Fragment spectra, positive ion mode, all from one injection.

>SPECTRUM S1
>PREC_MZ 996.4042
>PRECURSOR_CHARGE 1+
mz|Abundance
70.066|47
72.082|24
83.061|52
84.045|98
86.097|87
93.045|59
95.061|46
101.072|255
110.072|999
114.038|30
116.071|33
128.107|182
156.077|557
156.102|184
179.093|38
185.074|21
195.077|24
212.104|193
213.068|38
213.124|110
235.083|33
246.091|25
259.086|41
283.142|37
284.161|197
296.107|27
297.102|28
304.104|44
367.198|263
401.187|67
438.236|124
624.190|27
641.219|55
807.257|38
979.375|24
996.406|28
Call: Fragments with one fitting formula: 156.077 C6H10N3O2+, 128.107 C7H14NO+, 110.072 C5H8N3+, 101.072 C4H9N2O+, 93.045 C5H5N2+, 86.097 C5H12N+, 84.045 C4H6NO+, 83.061 C4H7N2+. Commonly read as 110.072 (histidine immonium), though other structures fit. tR 11.0 min.

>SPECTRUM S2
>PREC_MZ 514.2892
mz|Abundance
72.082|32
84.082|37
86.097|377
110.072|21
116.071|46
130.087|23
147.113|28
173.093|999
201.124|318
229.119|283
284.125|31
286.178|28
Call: Fragments with one fitting formula: 173.093 C7H13N2O3+, 86.097 C5H12N+. Commonly read as 86.097 (leucine or isoleucine immonium), though other structures fit. tR 11.0 min.

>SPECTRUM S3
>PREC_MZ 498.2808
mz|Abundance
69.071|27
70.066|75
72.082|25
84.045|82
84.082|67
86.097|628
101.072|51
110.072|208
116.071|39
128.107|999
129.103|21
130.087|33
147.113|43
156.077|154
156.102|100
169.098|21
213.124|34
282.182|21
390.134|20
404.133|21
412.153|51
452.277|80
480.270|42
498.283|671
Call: Fragments with one fitting formula: 156.077 C6H10N3O2+, 128.107 C7H14NO+, 110.072 C5H8N3+, 101.072 C4H9N2O+, 86.097 C5H12N+, 84.082 C5H10N+, 84.045 C4H6NO+, 70.066 C4H8N+. Commonly read as 110.072 (histidine immonium), 86.097 (leucine or isoleucine immonium), though other structures fit. Ranked ion formulas (unconfirmed): C24H40N3O8+, score 0.28. tR 11.0 min.

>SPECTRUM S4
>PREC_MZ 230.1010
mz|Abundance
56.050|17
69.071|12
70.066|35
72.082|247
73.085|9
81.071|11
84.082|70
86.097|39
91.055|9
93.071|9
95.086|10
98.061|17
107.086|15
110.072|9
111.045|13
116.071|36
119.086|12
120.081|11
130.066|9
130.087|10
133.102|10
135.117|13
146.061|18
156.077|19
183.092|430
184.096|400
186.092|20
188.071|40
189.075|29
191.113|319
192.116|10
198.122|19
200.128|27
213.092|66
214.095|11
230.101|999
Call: Mass differences fit CH2O2 to 184.096. Fragments with one fitting formula: 116.071 C5H10NO2+, 86.097 C5H12N+, 84.082 C5H10N+, 72.082 C4H10N+, 70.066 C4H8N+. Commonly read as 84.082 (lysine or pipecolate immonium), though other structures fit. tR 11.0 min.

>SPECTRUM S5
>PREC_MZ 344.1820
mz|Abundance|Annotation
60.082|44|C3H10N+
70.066|469|C4H8N+
71.069|92|
72.082|341|C4H10N+
74.061|77|C3H8NO+
84.082|157|C5H10N+
85.029|80|C4H5O2+
86.061|64|C4H8NO+
86.097|999|C5H12N+
89.060|699|C4H9O2+
110.072|69|C5H8N3+
116.071|405|C5H10NO2+
130.087|42|C6H12NO2+
132.066|435|C5H10NO3+
132.103|41|C6H14NO2+
133.086|526|C6H13O3+
136.076|46|C8H10NO+
137.096|94|C9H13O+
165.091|222|C10H13O2+ (loss of C5H13N3O4)
177.113|117|C8H17O4+ (loss of C7H9N3O2)
183.102|50|C10H15O3+ (loss of C5H11N3O3)
183.150|143|C10H19N2O+ (loss of C5H7NO5)
184.153|172|
185.166|400|C10H21N2O+ (loss of C5H5NO5)
189.088|45|C7H13N2O4+ (loss of C8H13NO2)
199.181|129|C11H23N2O+ (loss of C4H3NO5)
201.126|50|
211.145|39|
212.148|56|
213.161|101|C11H21N2O2+ (loss of C4H5NO4)
237.092|55|
239.129|64|C13H19O4+ (loss of C2H7N3O2)
245.186|92|C12H25N2O3+ (loss of C3HNO3)
254.119|46|
283.098|60|
327.201|77|
Call: Likely formula C15H25N3O6 ([M+H]+, ion C15H26N3O6+). (p = 0.88). tR 11.1 min.

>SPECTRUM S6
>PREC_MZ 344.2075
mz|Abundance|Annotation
60.082|63|C3H10N+
70.066|212|C4H8N+
72.082|220|C4H10N+
74.061|104|C3H8NO+
84.082|105|C5H10N+
85.029|83|C4H5O2+
86.097|587|C5H12N+
87.045|25|
89.060|999|C4H9O2+
110.072|43|
116.071|424|C5H10NO2+
123.081|43|C8H11O+
128.071|23|
129.103|25|
130.087|26|
132.066|50|C5H10NO3+
132.102|31|
133.086|744|C6H13O3+
136.076|32|
137.096|90|C9H13O+
141.091|40|
144.103|26|
165.092|469|C10H13O2+ (loss of C7H17NO4)
177.113|158|C8H17O4+ (loss of C9H13NO2)
183.102|53|C10H15O3+ (loss of C7H15NO3)
185.166|296|
199.181|74|
201.127|44|
213.160|128|
227.104|23|
239.129|44|C13H19O4+ (loss of C4H11NO2)
245.187|62|
267.123|42|C14H19O5+ (loss of C3H11NO)
283.176|28|
327.200|100|
344.208|370|C17H30NO6+ precursor
Call: Likely formula C17H29NO6 ([M+H]+, ion C17H30NO6+). (p = 0.73). tR 11.0 min.

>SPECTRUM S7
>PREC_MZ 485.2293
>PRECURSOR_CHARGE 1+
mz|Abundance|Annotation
70.066|331|C4H8N+
72.082|185|C4H10N+
84.082|227|C5H10N+
86.097|259|C5H12N+
107.050|56|C7H7O+
110.072|162|
114.067|66|
116.071|149|C5H10NO2+
120.081|70|C8H10N+
128.071|61|C6H10NO2+
129.103|59|C6H13N2O+
130.087|73|C6H12NO2+
147.113|52|C6H15N2O2+
156.077|131|
180.103|143|C10H14NO2+
181.111|57|
182.118|58|C10H16NO2+
213.124|69|C10H17N2O3+
244.134|135|C15H18NO2+
294.150|332|C19H20NO2+ (loss of C7H13NO5)
295.158|473|C19H21NO2+•
296.165|119|
298.145|100|C18H20NO3+ (loss of C8H13NO4)
305.187|83|C17H25N2O3+ (loss of C9H8O4)
316.179|152|C18H24N2O3+•
317.187|137|C18H25N2O3+ (loss of C8H8O4)
329.187|92|C19H25N2O3+ (loss of C7H8O4)
350.200|127|C22H26N2O2+•
363.208|279|C23H27N2O2+ (loss of C3H6O5)
405.218|85|C25H29N2O3+ (loss of CH4O4)
408.206|92|
423.229|999|C25H31N2O4+ (loss of CH2O3)
424.232|64|
439.224|93|C25H31N2O5+ (loss of CH2O2)
449.209|66|C26H29N2O5+ (loss of 2 H2O)
467.218|72|
Call: Best ion formula, uncertain: C26H33N2O7+. (p = 0.50). tR 11.0 min.

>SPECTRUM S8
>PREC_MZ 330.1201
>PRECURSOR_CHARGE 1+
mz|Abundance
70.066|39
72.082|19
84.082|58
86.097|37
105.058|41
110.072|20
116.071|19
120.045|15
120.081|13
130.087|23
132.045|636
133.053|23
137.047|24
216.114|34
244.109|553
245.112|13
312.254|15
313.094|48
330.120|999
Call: Fragments with one fitting formula: 86.097 C5H12N+, 84.082 C5H10N+, 70.066 C4H8N+. Ranked ion formulas (unconfirmed): C11H22N3NaO5P+, score 0.16. tR 11.1 min.

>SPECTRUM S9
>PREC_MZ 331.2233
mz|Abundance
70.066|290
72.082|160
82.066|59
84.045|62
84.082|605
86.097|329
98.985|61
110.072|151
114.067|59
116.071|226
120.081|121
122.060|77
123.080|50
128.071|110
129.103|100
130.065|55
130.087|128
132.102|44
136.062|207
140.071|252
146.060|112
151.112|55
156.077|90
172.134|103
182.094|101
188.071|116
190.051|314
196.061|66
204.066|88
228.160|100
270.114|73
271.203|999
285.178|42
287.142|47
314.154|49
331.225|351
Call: Mass differences fit C2H4O2 to 271.203. Fragments with one fitting formula: 151.112 C10H15O+, 140.071 C7H10NO2+, 136.062 C5H6N5+, 130.087 C6H12NO2+, 130.065 C9H8N+, 129.103 C6H13N2O+, 128.071 C6H10NO2+, 120.081 C8H10N+, 116.071 C5H10NO2+, 114.067 C4H8N3O+, 110.072 C5H8N3+, 86.097 C5H12N+, 84.082 C5H10N+, 84.045 C4H6NO+, 82.066 C5H8N+, 72.082 C4H10N+, 70.066 C4H8N+. Commonly read as 136.062 (protonated adenine), 110.072 (histidine immonium), 86.097 (leucine or isoleucine immonium), though other structures fit. Ranked ion formulas (unconfirmed): C16H31N2O5+, score 0.34. tR 11.0 min.

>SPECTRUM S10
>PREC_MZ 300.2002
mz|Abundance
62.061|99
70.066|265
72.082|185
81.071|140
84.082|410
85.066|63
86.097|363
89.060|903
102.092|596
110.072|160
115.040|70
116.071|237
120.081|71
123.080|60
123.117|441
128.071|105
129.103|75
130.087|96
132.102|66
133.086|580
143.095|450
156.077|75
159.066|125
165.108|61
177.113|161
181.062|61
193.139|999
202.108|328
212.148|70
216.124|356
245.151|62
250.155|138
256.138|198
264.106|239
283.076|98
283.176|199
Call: Fragments with one fitting formula: 132.102 C6H14NO2+, 130.087 C6H12NO2+, 129.103 C6H13N2O+, 128.071 C6H10NO2+, 123.117 C9H15+, 116.071 C5H10NO2+, 102.092 C5H12NO+, 89.060 C4H9O2+, 86.097 C5H12N+, 85.066 C5H9O+, 84.082 C5H10N+, 81.071 C6H9+, 72.082 C4H10N+, 70.066 C4H8N+, 62.061 C2H8NO+. Commonly read as 89.060 (polyethylene glycol unit), 86.097 (leucine or isoleucine immonium), 84.082 (lysine or pipecolate immonium), though other structures fit. tR 11.0 min.

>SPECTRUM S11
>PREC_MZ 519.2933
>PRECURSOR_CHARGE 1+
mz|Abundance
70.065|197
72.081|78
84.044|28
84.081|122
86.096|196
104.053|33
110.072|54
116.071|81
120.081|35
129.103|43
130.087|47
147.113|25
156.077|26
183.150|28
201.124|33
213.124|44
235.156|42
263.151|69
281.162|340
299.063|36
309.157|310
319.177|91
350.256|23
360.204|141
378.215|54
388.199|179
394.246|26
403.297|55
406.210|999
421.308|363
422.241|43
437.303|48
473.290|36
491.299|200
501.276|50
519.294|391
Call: Mass differences fit CO to 491.299. Fragments with one fitting formula: 116.071 C5H10NO2+, 110.072 C5H8N3+, 86.096 C5H12N+, 84.081 C5H10N+, 72.081 C4H10N+, 70.065 C4H8N+. Commonly read as 86.096 (leucine or isoleucine immonium), 70.065 (proline immonium), though other structures fit. Ranked ion formulas (unconfirmed): C25H47N2O5S2+, score 0.30. tR 11.1 min.

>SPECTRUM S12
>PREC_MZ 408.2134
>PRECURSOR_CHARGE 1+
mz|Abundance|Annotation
69.071|40|C5H9+
70.066|168|C4H8N+
72.082|81|C4H10N+
84.045|112|C4H6NO+
84.082|182|C5H10N+
86.097|999|C5H12N+
87.100|20|
88.040|20|
102.056|108|C4H8NO2+
110.072|84|C5H8N3+
114.067|41|C4H8N3O+
116.071|117|C5H10NO2+
120.081|878|C8H10N+
128.071|21|
129.066|38|
129.103|64|C6H13N2O+
130.065|20|
130.087|55|C6H12NO2+
132.102|474|C6H14NO2+
136.076|48|C8H10NO+
147.113|21|
156.077|32|
166.087|107|C9H12NO2+
186.092|110|C12H12NO+
197.129|108|C10H17N2O2+
203.119|21|
204.102|52|C12H14NO2+
215.140|182|C10H19N2O3+ (loss of C10H11NO3)
230.128|23|
231.113|706|C13H15N2O2+ (loss of C7H15NO4)
232.117|27|
233.166|25|
249.124|509|C13H17N2O3+ (loss of C7H13NO3)
259.108|43|
277.118|28|
279.171|82|C15H23N2O3+ (loss of C5H7NO3)
Call: Tentatively Glu-Phe-Ile, CCC(C)C(NC(=O)C(Cc1ccccc1)NC(=O)C(N)CCC(=O)O)C(=O)O or a related isomer (C20H29N3O6, [M+H]+). Likely class: Polypeptides. (p = 0.52). tR 11.1 min.
Ranked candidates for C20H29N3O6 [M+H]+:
Glu-Phe-Ile, CCC(C)C(NC(=O)C(Cc1ccccc1)NC(=O)C(N)CCC(=O)O)C(=O)O, p=7%
Glu-Phe-Leu, CC(C)CC(NC(=O)C(Cc1ccccc1)NC(=O)C(N)CCC(=O)O)C(=O)O, p=7%
other, p=86%

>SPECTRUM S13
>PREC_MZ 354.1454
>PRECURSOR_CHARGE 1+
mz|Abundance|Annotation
70.066|142|C4H8N+
72.082|61|C4H10N+
84.082|154|C5H10N+
86.097|132|C5H12N+
110.072|61|C5H8N3+
116.071|73|C5H10NO2+
120.081|55|C8H10N+
130.066|470|C9H8N+
130.086|45|C6H12NO2+
134.060|47|C8H8NO+
136.076|54|C8H10NO+
146.061|96|C9H8NO+
150.055|999|C8H8NO2+
152.071|757|C8H10NO2+
154.087|49|C8H12NO2+
157.077|39|
158.084|48|
159.092|186|C10H11N2+ (loss of C9H9NO4)
163.087|259|C9H11N2O+ (loss of C10H9NO3)
181.098|167|C9H13N2O2+ (loss of C10H7NO2)
188.071|129|C11H10NO2+ (loss of C8H10N2O2)
207.077|216|C10H11N2O3+ (loss of C9H9NO)
225.088|661|C10H13N2O4+ (loss of C9H7N)
249.103|178|C16H13N2O+ (loss of C3H7NO3)
263.119|112|C17H15N2O+ (loss of C2H5NO3)
267.114|222|C16H15N2O2+ (loss of C3H5NO2)
268.029|61|
275.119|405|C18H15N2O+ (loss of CH5NO3)
280.121|79|
281.129|622|C17H17N2O2+ (loss of C2H3NO2)
292.145|275|C18H18N3O+ (loss of CH2O3)
293.129|290|C18H17N2O2+ (loss of CH3NO2)
310.156|166|C18H20N3O2+ (loss of CO2)
318.244|73|
336.255|54|
354.148|61|C19H20N3O4+ precursor
Call: Likely formula C19H19N3O4 ([M+H]+, ion C19H20N3O4+). (p = 0.86). tR 11.0 min.
Ranked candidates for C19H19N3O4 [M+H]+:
Cc1ncc(CO)c(C2NC(C(=O)O)Cc3c2[nH]c2ccccc32)c1O, p=46%
Cc1ncc(CO)c(C=NC(Cc2c[nH]c3ccccc23)C(=O)O)c1O, p=9%
O=C(O)C1=CC(=CC=NC(Cc2c[nH]c3ccccc23)C(=O)O)CCN1, p=3%
other, p=42%

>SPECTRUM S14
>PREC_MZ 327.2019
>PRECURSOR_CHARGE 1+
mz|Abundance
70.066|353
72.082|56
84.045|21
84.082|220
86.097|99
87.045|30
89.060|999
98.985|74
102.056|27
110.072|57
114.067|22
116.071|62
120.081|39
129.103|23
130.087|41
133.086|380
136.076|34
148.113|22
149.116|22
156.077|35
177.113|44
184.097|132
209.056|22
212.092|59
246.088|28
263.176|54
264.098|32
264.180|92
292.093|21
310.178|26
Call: Fragments with one fitting formula: 133.086 C6H13O3+, 116.071 C5H10NO2+, 110.072 C5H8N3+, 89.060 C4H9O2+, 86.097 C5H12N+, 84.082 C5H10N+, 72.082 C4H10N+, 70.066 C4H8N+. Commonly read as 133.086 (polyethylene glycol unit), 89.060 (polyethylene glycol unit), 84.082 (lysine or pipecolate immonium), though other structures fit. tR 11.1 min.

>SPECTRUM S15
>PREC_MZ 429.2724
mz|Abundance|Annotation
70.066|709|C4H8N+
72.082|768|C4H10N+
84.082|213|C5H10N+
86.097|998|C5H12N+
110.072|72|C5H8N3+
116.071|201|C5H10NO2+
126.056|78|C6H8NO2+
129.103|229|C6H13N2O+
130.087|83|C6H12NO2+
156.077|59|C6H10N3O2+
157.098|408|C7H13N2O2+
183.150|229|C10H19N2O+
185.093|398|C8H13N2O3+
204.103|137|C12H14NO2+
211.145|168|C11H19N2O2+
218.119|78|C13H16NO2+
221.129|93|C12H17N2O2+
229.155|62|C11H21N2O3+
235.145|76|C13H19N2O2+ (loss of C7H18N2O4)
245.187|90|C12H25N2O3+ (loss of C8H12N2O3)
251.140|85|C13H19N2O3+ (loss of C7H18N2O3)
252.172|87|C13H22N3O2+ (loss of C7H15NO4)
253.101|131|
253.156|62|C13H21N2O3+ (loss of C7H16N2O3)
269.154|101|
286.181|146|C18H24NO2+ (loss of C2H13N3O4)
293.187|132|C16H25N2O3+ (loss of C4H12N2O3)
298.178|163|C14H24N3O4+ (loss of C6H13NO2)
311.197|72|C16H27N2O4+ (loss of C4H10N2O2)
340.228|927|C20H28N4O+•
342.240|86|C17H32N3O4+ (loss of C3H5NO2)
357.255|999|
358.237|179|
375.265|547|
393.276|263|
411.288|140|
Call: Likely formula C20H36N4O6 ([M+H]+, ion C20H37N4O6+). (p = 0.93). tR 11.0 min.

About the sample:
Sample origin: Mus musculus
MS platform: Q-Exactive
Study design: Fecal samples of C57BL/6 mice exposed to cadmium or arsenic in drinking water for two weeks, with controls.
Strain: C57BL/6
Medium: drinking water
Method: nanoLC Q-Exactive positive DDA
Time: 2 weeks exposure
Material: feces
Study: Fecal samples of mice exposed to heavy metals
